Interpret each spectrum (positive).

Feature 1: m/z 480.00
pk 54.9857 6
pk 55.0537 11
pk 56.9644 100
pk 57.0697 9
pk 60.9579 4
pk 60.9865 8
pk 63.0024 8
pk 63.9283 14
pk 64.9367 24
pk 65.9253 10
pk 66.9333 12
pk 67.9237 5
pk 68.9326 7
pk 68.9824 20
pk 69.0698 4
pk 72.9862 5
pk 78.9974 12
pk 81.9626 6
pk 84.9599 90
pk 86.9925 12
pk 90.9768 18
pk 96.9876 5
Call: Reads as inorganic or metal-containing ion. Eluted at 1.0 min.

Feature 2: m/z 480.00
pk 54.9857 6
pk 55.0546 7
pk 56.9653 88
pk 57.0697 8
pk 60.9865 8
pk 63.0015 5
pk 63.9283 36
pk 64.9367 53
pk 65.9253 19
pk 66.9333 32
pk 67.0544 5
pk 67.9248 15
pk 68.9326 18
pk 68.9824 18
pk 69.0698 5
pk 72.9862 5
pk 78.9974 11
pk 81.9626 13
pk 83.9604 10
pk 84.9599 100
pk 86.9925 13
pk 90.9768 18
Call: Reads as inorganic or metal-containing ion. Eluted at 1.0 min.

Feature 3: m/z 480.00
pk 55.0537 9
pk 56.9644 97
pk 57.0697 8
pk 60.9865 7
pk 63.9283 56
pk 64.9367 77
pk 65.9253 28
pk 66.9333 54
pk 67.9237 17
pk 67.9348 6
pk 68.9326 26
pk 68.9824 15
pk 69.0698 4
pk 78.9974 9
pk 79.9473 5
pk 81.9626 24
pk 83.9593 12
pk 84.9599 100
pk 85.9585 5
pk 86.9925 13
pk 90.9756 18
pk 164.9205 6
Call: Reads as inorganic or metal-containing ion. Eluted at 1.0 min.

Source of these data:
Source given for the study: Water
Method: in-house method, reversed-phase LC-HRMS
Material: river water passive sampler extract
Keywords: Network
